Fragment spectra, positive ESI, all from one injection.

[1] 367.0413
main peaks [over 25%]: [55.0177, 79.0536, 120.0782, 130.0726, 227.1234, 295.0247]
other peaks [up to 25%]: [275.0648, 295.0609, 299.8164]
Small ions: 79.0536 C6H7+, 55.0177 C3H3O+. Eluted at 5.7 min.

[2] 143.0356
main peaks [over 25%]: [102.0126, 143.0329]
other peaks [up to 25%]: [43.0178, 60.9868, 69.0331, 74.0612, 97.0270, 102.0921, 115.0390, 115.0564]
Small ions: 115.0390 C5H7O3+, 43.0178 C2H3O+. Eluted at 5.7 min.

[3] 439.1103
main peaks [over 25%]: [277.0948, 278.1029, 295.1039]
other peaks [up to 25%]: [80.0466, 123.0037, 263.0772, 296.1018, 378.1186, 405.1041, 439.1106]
Precursor loses C6H8O6 to 263.0772. Formula candidates: C20H20N2NaO8+ (score 0.21, explains 94%). Eluted at 5.8 min.

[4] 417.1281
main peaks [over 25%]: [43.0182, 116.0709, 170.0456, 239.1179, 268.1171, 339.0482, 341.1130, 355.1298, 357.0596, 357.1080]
Precursor loses C2H4O2 to 357.1080. Small ions: 116.0709 C5H10NO2+, 43.0182 C2H3O+. Eluted at 5.8 min.

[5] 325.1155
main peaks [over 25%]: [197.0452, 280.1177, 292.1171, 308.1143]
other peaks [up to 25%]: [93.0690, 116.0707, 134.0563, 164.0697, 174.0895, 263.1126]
Tentative composition C16H18N2NaO4+. Eluted at 5.8 min.

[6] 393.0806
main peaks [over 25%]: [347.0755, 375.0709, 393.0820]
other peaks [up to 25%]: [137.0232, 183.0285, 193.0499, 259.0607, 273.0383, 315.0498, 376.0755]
Precursor loses H2O to 375.0709, CH2O2 to 347.0755. C18H17O10+; most likely C18H16O10 as [M+H]+. No structure assigned. This scan alone may not settle the call. Eluted at 6.0 min.

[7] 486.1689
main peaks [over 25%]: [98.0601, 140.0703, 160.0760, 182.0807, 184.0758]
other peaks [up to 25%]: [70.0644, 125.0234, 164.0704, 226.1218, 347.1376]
Small ions: 140.0703 C7H10NO2+, 125.0234 C6H5O3+, 98.0601 C5H8NO+, 70.0644 C4H8N+. Formula candidates: C24H28N3O6S+ (score 0.35, explains 94%). Eluted at 6.2 min.

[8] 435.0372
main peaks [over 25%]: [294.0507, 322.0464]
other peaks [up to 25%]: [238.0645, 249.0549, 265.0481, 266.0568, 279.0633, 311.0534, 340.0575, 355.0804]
C19H15O10S+; most likely C19H14O10S as [M+H]+. No structure assigned. Eluted at 6.3 min.

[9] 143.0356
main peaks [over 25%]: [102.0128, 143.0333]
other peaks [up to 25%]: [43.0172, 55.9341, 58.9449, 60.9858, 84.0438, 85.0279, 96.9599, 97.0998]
Unassigned. Eluted at 6.5 min.

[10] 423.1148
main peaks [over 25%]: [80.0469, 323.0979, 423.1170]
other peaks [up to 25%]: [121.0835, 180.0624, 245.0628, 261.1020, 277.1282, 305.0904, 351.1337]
C20H20N2NaO7+; most likely C20H20N2O7 as [M+Na]+. No structure assigned. Another ion of the same compound would help confirm this. Eluted at 6.6 min.

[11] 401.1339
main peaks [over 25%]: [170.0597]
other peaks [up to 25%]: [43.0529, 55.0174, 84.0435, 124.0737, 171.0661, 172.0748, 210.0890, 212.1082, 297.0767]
Assigned ions: 172.0748 C11H10NO+, 170.0597 C11H8NO+, 84.0435 C4H6NO+, 55.0174 C3H3O+. Tentative composition C20H21N2O7+. Eluted at 6.6 min.
Possible structures for C20H20N2O7 [M+H]+ (probability): 0.21 2-demethylsperadine F, CC(=O)C1(O)C(=O)N2C(C)(C)C3Cc4cccc5c4C4(OC1(O)C2(O)C34)C(=O)N5; 0.07 COC(=O)CN1C(=O)C2(C(C(C)=O)=C(C)OC(N)=C2C(=O)OC)c2ccccc21; 0.04 Chrundudine H, CC1(O)OC23C(=O)OC45C(=O)Nc6cccc(c64)CC(C52)C(C)(C)N3C(=O)C1O; 0.68 none of these

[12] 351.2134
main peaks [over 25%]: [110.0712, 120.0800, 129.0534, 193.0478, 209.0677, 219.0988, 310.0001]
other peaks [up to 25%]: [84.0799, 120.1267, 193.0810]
Small ions: 120.0800 C8H10N+, 84.0799 C5H10N+. Commonly read as 120.0800 (phenylalanine immonium), though other structures fit. Eluted at 6.6 min.

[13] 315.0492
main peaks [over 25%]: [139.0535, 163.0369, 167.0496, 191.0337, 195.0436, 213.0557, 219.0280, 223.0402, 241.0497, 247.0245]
Precursor loses C2H2O3 to 241.0497. C16H11O7+; most likely C16H10O7 as [M+H]+. No structure assigned. Eluted at 6.7 min.
Possible structures for C16H10O7 [M+H]+ (probability): 0.07 Laccaic acid D, Cc1c(C(=O)O)c(O)cc2c1C(=O)c1c(O)cc(O)cc1C2=O; 0.06 Clostyrylpyrone C, C=C1OC(=O)c2c1cc(=O)oc2C=Cc1cc(O)c(O)c(O)c1; 0.03 Endocrocin, Cc1cc2c(c(O)c1C(=O)O)C(=O)c1c(O)cc(O)cc1C2=O; 0.84 none of these

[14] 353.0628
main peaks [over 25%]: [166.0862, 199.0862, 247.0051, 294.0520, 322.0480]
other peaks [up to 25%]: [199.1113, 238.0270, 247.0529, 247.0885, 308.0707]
Tentative composition C17H14NaO7+. This scan alone may not settle the call. Some main peaks are unassigned, so the spectrum may be mixed. Eluted at 6.7 min.

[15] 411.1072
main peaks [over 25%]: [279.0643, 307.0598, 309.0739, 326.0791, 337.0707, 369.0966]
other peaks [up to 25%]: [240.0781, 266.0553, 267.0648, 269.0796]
Precursor loses C2H2O to 369.0966, C5H8O4 to 279.0643. Peaks explained: 369.0966 C20H17O7+, 337.0707 C19H13O6+. C22H19O8+; most likely C22H18O8 as [M+H]+. No structure assigned. Eluted at 6.8 min.

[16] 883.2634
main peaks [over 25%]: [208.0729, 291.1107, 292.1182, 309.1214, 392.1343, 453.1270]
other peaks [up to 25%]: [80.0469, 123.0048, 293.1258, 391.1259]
Fragment formulas: 293.1258 C16H18N2NaO2+, 292.1182 C15H18NO5+, 208.0729 C12H11NNaO+. Tentative composition C42H44N4NaO16+. Eluted at 6.8 min.

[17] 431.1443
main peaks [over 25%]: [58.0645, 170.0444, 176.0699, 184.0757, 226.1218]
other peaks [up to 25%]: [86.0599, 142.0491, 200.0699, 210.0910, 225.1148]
Formula candidates: C21H23N2O8+ (score 0.80, explains 97%). Top candidate: [M+H]+ of C21H22N2O8. Under C21H23N2O8+: assigned ions: 184.0757 C12H10NO+, 170.0444 C7H8NO4+, 58.0645 C3H8N+. Eluted at 6.8 min.

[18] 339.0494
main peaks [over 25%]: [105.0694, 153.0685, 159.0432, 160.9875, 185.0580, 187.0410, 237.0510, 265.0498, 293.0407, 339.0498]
Precursor loses C2H2O3 to 265.0498. Tentative composition C18H11O7+. Eluted at 7.0 min.

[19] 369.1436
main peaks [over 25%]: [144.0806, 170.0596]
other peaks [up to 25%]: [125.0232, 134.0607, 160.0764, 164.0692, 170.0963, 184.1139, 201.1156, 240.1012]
Precursor loses C5H7NO3 to 240.1012. Main product ions: 170.0596 C11H8NO+, 144.0806 C10H10N+, 134.0607 C8H8NO+, 125.0232 C6H5O3+. Tentative composition C20H21N2O5+. Eluted at 7.1 min.

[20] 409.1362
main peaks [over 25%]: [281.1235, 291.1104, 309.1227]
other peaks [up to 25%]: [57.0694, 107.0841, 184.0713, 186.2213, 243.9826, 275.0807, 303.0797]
Main product ions: 309.1227 C18H17N2O3+, 291.1104 C16H16N2NaO2+, 275.0807 C17H11N2O2+, 57.0694 C4H9+. Tentative composition C20H22N2NaO6+. Eluted at 7.1 min.

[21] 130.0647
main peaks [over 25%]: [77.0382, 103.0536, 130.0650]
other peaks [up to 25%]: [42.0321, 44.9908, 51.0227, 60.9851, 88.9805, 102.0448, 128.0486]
Precursor loses HCN to 103.0536. Ion formula C9H8N+; adduct and structure open. Class: Isoquinolines and derivatives. This scan alone may not settle the call. Eluted at 7.1 min.

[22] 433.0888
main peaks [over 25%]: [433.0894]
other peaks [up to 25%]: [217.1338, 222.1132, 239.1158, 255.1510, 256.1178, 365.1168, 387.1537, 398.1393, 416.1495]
Ion formula C22H18NaO8+; adduct and structure open. Another ion of the same compound would help confirm this. Eluted at 7.4 min.

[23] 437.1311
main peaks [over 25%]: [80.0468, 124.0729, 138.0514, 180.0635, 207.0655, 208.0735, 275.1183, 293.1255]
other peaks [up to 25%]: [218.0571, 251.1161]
Tentative composition C21H22N2NaO7+. This scan alone may not settle the call. Eluted at 7.4 min.
Possible structures for C21H22N2O7 [M+Na]+ (probability): 0.21 Speradine C, CN1C(=O)C23OC(=O)C45OC(C)(O)C(O)C(=O)N4C(C)(C)C(Cc4cccc1c42)C35; 0.07 Penicamedine A, CC(=O)C1(O)C(=O)N2C(C)(C)C3Cc4cccc5c4C4(OC1(O)C2(O)C34)C(=O)N5C; 0.72 none of these

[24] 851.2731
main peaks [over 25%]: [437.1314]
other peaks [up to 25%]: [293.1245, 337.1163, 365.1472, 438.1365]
Tentative composition C42H44N4NaO14+. Another ion of the same compound would help confirm this. Eluted at 7.4 min.

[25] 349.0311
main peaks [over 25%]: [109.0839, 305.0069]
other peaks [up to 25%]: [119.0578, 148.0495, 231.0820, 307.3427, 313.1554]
Ion formula C17H10NaO7+; adduct and structure open. Another ion of the same compound would help confirm this. Some main peaks are unassigned, so the spectrum may be mixed. Eluted at 7.5 min.

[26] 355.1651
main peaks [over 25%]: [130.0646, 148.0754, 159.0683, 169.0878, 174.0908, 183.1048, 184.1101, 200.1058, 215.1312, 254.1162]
Tentatively Asperorydine H, CNc1cccc2c1C(=O)C1C3C(O)=C(C(C)=O)C(=O)N3C(C)(C)C1C2 or a related isomer (C20H22N2O4, [M+H]+). Eluted at 7.9 min.
Possible structures for C20H22N2O4 [M+H]+ (probability): 0.32 Asperorydine H, CNc1cccc2c1C(=O)C1C3C(O)=C(C(C)=O)C(=O)N3C(C)(C)C1C2; 0.68 none of these

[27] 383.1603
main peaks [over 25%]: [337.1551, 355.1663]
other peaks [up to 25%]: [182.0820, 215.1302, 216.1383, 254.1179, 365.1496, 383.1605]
Precursor loses H2O to 365.1496, CO to 355.1663, CH2O2 to 337.1551, C5H7NO3 to 254.1179. Fragments: 365.1496 C21H21N2O4+, 337.1551 C20H21N2O3+, 254.1179 C16H16NO2+. C21H23N2O5+; most likely C21H22N2O5 as [M+H]+. No structure assigned. Eluted at 8.0 min.
Possible structures for C21H22N2O5 [M+H]+ (probability): 0.30 3-hydroxysperadine A, CC(O)=C1C(=O)C2C3C(Cc4cccc5c4C3(O)C(=O)N5C)C(C)(C)N2C1=O; 0.70 none of these

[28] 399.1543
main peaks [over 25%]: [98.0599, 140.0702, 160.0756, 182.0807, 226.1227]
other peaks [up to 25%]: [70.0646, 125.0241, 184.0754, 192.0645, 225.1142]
C21H23N2O6+; most likely C21H22N2O6 as [M+H]+. No structure assigned. Another ion of the same compound would help confirm this. Eluted at 8.1 min.

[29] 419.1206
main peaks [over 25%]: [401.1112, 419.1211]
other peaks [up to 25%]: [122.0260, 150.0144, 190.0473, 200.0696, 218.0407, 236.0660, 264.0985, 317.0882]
C21H20N2NaO6+; most likely C21H20N2O6 as [M+Na]+. No structure assigned. Another ion of the same compound would help confirm this. Eluted at 8.3 min.

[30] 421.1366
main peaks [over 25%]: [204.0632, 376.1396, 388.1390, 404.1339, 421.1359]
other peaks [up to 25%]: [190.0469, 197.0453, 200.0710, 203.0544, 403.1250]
Precursor loses H2O to 403.1250. C21H22N2NaO6+; most likely C21H22N2O6 as [M+Na]+. No structure assigned. This scan alone may not settle the call. Eluted at 8.3 min.
Possible structures for C21H22N2O6 [M+Na]+ (probability): 0.11 COc1ccc2c(c1)N(O)C(=O)C21CC2N=C(C(C)=CC(=O)O)C3CC1OCC23 (in silico); 0.07 COc1cc(OC)c2c(c1)C13CC4C(COC1=N2)C1CC3[N+]4([O-])CC1=CC(=O)O (in silico); 0.82 none of these

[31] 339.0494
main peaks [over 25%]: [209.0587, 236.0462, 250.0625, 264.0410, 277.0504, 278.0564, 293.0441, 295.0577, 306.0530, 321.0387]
Precursor loses H2O to 321.0387, CH2O2 to 293.0441. Assigned ions: 293.0441 C17H9O5+, 209.0587 C14H9O2+. C18H11O7+; most likely C18H10O7 as [M+H]+. No structure assigned. Eluted at 8.4 min.

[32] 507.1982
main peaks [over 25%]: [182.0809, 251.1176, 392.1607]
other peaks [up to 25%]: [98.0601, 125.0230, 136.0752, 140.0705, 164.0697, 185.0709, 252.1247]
Small ions: 140.0705 C7H10NO2+, 136.0752 C8H10NO+, 98.0601 C5H8NO+. Eluted at 8.6 min.

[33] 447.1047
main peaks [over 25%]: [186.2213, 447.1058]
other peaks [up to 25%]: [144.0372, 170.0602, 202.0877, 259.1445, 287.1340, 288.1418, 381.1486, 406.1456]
Ion formula C23H20NaO8+; adduct and structure open. Another ion of the same compound would help confirm this. Eluted at 8.7 min.

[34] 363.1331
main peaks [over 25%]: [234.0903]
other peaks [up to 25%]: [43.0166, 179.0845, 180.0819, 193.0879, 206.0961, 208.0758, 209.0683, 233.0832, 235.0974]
Precursor loses C5H7NO3 to 234.0903. Tentative composition C21H19N2O4+. Eluted at 8.8 min.

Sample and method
Organism or sample type: Aspergillus section Flavi
Acquired on: Agilent Quadrupole Time-of-Flight LC/MS
Study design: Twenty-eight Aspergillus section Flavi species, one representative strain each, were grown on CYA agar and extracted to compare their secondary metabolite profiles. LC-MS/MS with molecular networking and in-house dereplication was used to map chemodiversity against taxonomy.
This injection: time: 7 days; extract: isopropanol:ethyl acetate (1:3) with 1% formic acid; material: agar culture plugs; medium: Czapek yeast agar (CYA)
Study: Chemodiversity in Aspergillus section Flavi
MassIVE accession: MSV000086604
